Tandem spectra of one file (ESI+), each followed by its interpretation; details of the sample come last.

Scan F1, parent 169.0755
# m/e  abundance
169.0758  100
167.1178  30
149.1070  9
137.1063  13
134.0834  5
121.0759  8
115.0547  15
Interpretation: Ion formula C11H9N2+; adduct and structure open. Retention 3.6 min.

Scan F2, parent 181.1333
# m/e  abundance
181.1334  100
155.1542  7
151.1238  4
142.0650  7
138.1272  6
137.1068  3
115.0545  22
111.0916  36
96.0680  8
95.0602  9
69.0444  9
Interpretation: Ion C10H17N2O+, likely [M+H]+ of C10H16N2O; structure open. (p = 0.89). Retention 3.7 min.
Peaks:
- m/z 181.1334 C10H17N2O+ (precursor)
- m/z 151.1238 C9H15N2+ (loss of CH2O)
- m/z 138.1272 C9H16N+ (loss of HNCO)
- m/z 137.1068 C8H13N2+ (loss of C2H4O)
- m/z 111.0916 C6H11N2+ (loss of C4H6O)
- m/z 95.0602 C5H7N2+ (loss of C5H10O)
- m/z 69.0444 C3H5N2+
Structure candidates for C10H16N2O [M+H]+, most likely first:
- 2-(2-propan-2-ylimidazol-1-yl)cyclobutan-1-ol, CC(C)c1nccn1C1CCC1O, p=0.12
- none of these, p=0.88

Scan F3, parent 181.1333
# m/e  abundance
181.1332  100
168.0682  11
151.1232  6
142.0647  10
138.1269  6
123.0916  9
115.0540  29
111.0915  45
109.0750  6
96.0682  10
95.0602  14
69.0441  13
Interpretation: Ion C10H17N2O+, likely [M+H]+ of C10H16N2O; structure open. (p = 0.89). Retention 3.7 min.
Peaks:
- m/z 181.1332 C10H17N2O+ (precursor)
- m/z 151.1232 C9H15N2+ (loss of CH2O)
- m/z 138.1269 C9H16N+ (loss of HNCO)
- m/z 123.0916 C7H11N2+ (loss of C3H6O)
- m/z 111.0915 C6H11N2+ (loss of C4H6O)
- m/z 109.0750 C6H9N2+ (loss of C4H8O)
- m/z 95.0602 C5H7N2+ (loss of C5H10O)
- m/z 69.0441 C3H5N2+
Structure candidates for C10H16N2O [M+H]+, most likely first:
- 2-(2-propan-2-ylimidazol-1-yl)cyclobutan-1-ol, CC(C)c1nccn1C1CCC1O, p=0.12
- none of these, p=0.88

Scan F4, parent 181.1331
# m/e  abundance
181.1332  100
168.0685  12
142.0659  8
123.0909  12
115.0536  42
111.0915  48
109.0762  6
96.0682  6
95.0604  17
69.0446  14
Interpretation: Ion C10H17N2O+, likely [M+H]+ of C10H16N2O; structure open. (p = 0.88). Retention 3.8 min.
Peaks:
- m/z 181.1332 C10H17N2O+ (precursor)
- m/z 123.0909 C7H11N2+ (loss of C3H6O)
- m/z 111.0915 C6H11N2+ (loss of C4H6O)
- m/z 109.0762 C6H9N2+ (loss of C4H8O)
- m/z 95.0604 C5H7N2+ (loss of C5H10O)
- m/z 69.0446 C3H5N2+
Structure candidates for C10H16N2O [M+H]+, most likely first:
- 2-(2-propan-2-ylimidazol-1-yl)cyclobutan-1-ol, CC(C)c1nccn1C1CCC1O, p=0.12
- none of these, p=0.88

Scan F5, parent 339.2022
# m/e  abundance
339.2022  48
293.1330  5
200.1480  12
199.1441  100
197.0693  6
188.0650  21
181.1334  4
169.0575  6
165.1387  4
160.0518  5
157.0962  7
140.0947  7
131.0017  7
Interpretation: Candidate ion formulas, none certain: C16H27N4O4+, score 0.10. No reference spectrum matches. Retention 3.8 min.

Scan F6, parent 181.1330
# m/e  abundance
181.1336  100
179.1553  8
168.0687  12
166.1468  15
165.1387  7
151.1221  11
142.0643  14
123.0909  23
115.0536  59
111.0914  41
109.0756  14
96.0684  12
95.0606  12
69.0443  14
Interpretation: Ion C10H17N2O+, likely [M+H]+ of C10H16N2O; structure open. (p = 0.84). Retention 3.8 min.
Peaks:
- m/z 181.1336 C10H17N2O+ (precursor)
- m/z 151.1221 C9H15N2+ (loss of CH2O)
- m/z 123.0909 C7H11N2+ (loss of C3H6O)
- m/z 111.0914 C6H11N2+ (loss of C4H6O)
- m/z 109.0756 C6H9N2+ (loss of C4H8O)
- m/z 95.0606 C5H7N2+ (loss of C5H10O)
- m/z 69.0443 C3H5N2+
Structure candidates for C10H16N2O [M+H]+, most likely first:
- 2-(2-propan-2-ylimidazol-1-yl)cyclobutan-1-ol, CC(C)c1nccn1C1CCC1O, p=0.12
- none of these, p=0.88

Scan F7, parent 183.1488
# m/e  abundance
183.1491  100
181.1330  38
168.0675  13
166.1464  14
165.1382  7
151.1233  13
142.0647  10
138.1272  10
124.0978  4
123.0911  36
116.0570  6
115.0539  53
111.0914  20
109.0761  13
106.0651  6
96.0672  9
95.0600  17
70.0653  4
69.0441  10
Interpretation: Ion C10H19N2O+, likely [M+H]+ of C10H18N2O; structure open. (p = 0.73). Retention 3.9 min.
Peaks:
- m/z 183.1491 C10H19N2O+ (precursor)
- m/z 165.1382 C10H17N2+ (loss of H2O)
- m/z 151.1233 C9H15N2+ (loss of CH4O)
- m/z 138.1272 C9H16N+ (loss of CH3NO)
- m/z 123.0911 C7H11N2+ (loss of C3H8O)
- m/z 111.0914 C6H11N2+ (loss of C4H8O)
- m/z 109.0761 C6H9N2+ (loss of C4H10O)
- m/z 106.0651 C7H8N+ (loss of C3H11NO)
- m/z 95.0600 C5H7N2+ (loss of C5H12O)
- m/z 70.0653 C4H8N+
- m/z 69.0441 C3H5N2+

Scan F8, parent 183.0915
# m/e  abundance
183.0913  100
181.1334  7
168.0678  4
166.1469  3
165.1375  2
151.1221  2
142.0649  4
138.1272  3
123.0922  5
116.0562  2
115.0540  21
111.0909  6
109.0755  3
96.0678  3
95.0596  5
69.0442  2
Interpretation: Likely Harman, Cc1nccc2c1[nH]c1ccccc12 (C12H10N2, [M+H]+). (p = 0.84). Retention 3.9 min.
Peaks:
- m/z 183.0913 C12H11N2+ (precursor)
- m/z 168.0678 C11H8N2+•
- m/z 142.0649 C10H8N+ (loss of C2H3N)
- m/z 115.0540 C9H7+ (loss of C3H4N2)
- m/z 95.0596 C5H7N2+ (loss of C7H4)
- m/z 69.0442 C3H5N2+
Structure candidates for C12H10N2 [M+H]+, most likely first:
- Harman, Cc1nccc2c1[nH]c1ccccc12, p=0.84
- none of these, p=0.16

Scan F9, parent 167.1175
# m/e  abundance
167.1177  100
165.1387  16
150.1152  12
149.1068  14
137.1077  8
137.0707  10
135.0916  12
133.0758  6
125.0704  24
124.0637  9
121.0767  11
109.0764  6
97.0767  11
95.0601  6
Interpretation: Likely 3-Isobutyl-2-methoxypyrazine, COc1nccnc1CC(C)C (C9H14N2O, [M+H]+). Likely class: Diazines. (p = 0.76). Retention 4.3 min.
Peaks:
- m/z 167.1177 C9H15N2O+ (precursor)
- m/z 150.1152 C9H14N2+•
- m/z 149.1068 C9H13N2+ (loss of H2O)
- m/z 137.1077 C8H13N2+ (loss of CH2O)
- m/z 137.0707 C7H9N2O+ (loss of C2H6)
- m/z 135.0916 C8H11N2+ (loss of CH4O)
- m/z 133.0758 C8H9N2+ (loss of CH6O)
- m/z 125.0704 C6H9N2O+ (loss of C3H6)
- m/z 124.0637 C6H8N2O+•
- m/z 121.0767 C7H9N2+ (loss of C2H6O)
- m/z 109.0764 C6H9N2+ (loss of C3H6O)
- m/z 97.0767 C5H9N2+ (loss of C4H6O)
- m/z 95.0601 C5H7N2+ (loss of C4H8O)
Structure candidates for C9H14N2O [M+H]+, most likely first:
- 3-Isobutyl-2-methoxypyrazine, COc1nccnc1CC(C)C, p=0.76
- none of these, p=0.24

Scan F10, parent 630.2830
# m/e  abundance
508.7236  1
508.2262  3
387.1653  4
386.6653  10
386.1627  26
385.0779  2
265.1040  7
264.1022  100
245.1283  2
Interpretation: Candidate ion formulas, none certain: C32H44N3O8S+, score 0.12. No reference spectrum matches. Retention 4.3 min.

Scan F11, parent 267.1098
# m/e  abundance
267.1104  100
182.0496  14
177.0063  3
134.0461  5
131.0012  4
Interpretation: Ion formula probably C11H16N5OS+. What was isolated is the M+1 isotope of that ion. (p = 0.60). Retention 4.4 min.

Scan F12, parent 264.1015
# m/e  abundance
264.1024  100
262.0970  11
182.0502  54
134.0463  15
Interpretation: Ion formula probably C17H14NO2+. This scan alone may not settle the call. Retention 4.4 min.

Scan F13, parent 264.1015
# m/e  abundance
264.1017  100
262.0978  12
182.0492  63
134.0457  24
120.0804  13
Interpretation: Ion formula probably C17H14NO2+. This scan alone may not settle the call. Retention 4.4 min.

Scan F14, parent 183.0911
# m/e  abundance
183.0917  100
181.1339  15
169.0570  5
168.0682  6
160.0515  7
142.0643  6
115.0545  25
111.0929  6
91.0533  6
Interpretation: Likely Harman, Cc1nccc2c1[nH]c1ccccc12 (C12H10N2, [M+H]+). (p = 0.87). Retention 4.4 min.
Peaks:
- m/z 183.0917 C12H11N2+ (precursor)
- m/z 168.0682 C11H8N2+•
- m/z 142.0643 C10H8N+ (loss of C2H3N)
- m/z 115.0545 C9H7+ (loss of C3H4N2)
- m/z 91.0533 C7H7+ (loss of C5H4N2)
Structure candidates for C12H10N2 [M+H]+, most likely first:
- Harman, Cc1nccc2c1[nH]c1ccccc12, p=0.87
- none of these, p=0.13

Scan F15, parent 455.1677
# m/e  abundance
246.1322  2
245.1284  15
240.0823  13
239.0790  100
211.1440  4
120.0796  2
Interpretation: Ion formula probably C24H24N4NaO4+. (p = 0.58). Retention 4.5 min.
Peaks:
- m/z 245.1284 C14H17N2O2+
- m/z 239.0790 C12H12N2NaO2+

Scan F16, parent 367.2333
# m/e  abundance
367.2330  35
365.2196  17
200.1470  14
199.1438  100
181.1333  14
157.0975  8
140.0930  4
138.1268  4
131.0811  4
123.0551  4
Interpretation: By mass alone: 157.0975 C7H13N2O2+. Candidate ion formulas, none certain: C18H31N4O4+, score 0.30. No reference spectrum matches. Retention 4.7 min.

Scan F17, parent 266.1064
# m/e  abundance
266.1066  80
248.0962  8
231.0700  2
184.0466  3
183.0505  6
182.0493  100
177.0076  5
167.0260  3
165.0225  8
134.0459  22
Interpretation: Likely CSc1nc(NCC=C(C)CO)c2[nH]cnc2n1 (C11H15N5OS, [M+H]+). (p = 0.73). Retention 4.8 min.
Peaks:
- m/z 266.1066 C11H16N5OS+ (precursor)
- m/z 248.0962 C11H14N5S+ (loss of H2O)
- m/z 182.0493 C6H8N5S+ (piece *Nc1nc(SC)nc2nc[nH]c12)
- m/z 165.0225 C6H5N4S+ (piece *c1nc(SC)nc2nc[nH]c12)
- m/z 134.0459 C5H4N5+
Structure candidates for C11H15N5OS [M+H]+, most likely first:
- CSc1nc(NCC=C(C)CO)c2[nH]cnc2n1, p=0.73
- none of these, p=0.27

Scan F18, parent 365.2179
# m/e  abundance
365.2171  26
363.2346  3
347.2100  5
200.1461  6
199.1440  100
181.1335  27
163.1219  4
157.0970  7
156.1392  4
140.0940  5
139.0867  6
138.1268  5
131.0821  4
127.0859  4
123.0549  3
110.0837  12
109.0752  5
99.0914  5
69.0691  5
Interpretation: Candidate ion formulas, none certain: C18H29N4O4+, score 0.81. Top candidate: [M+H]+ of C18H28N4O4. If C18H29N4O4+: fragments: 199.1440 C10H19N2O2+, 181.1335 C10H17N2O+, 163.1219 C10H15N2+, 157.0970 C7H13N2O2+, 139.0867 C7H11N2O+, 138.1268 C9H16N+, 131.0821 C5H11N2O2+, 109.0752 C6H9N2+, 99.0914 C5H11N2+, 69.0691 C5H9+. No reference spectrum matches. Retention 4.8 min.

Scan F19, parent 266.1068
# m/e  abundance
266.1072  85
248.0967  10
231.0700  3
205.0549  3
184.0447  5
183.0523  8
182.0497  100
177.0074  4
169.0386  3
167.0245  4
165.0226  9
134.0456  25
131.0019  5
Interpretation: Likely CSc1nc(NCC=C(C)CO)c2[nH]cnc2n1 (C11H15N5OS, [M+H]+). Likely class: Imidazopyrimidines. (p = 0.73). Retention 4.8 min.
Peaks:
- m/z 266.1072 C11H16N5OS+ (precursor)
- m/z 248.0967 C11H14N5S+ (loss of H2O)
- m/z 182.0497 C6H8N5S+ (piece *Nc1nc(SC)nc2nc[nH]c12)
- m/z 165.0226 C6H5N4S+ (piece *c1nc(SC)nc2nc[nH]c12)
- m/z 134.0456 C5H4N5+
Structure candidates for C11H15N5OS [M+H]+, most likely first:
- CSc1nc(NCC=C(C)CO)c2[nH]cnc2n1, p=0.73
- none of these, p=0.27

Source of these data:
Sample origin: Burkholderia
Mass spectrometer: impact
Sample metadata: extract: ethyl acetate; medium: LB; strain: Burkholderia cenocepacia K56-2
Dataset: Burkholderia trimethoprim LB
Repository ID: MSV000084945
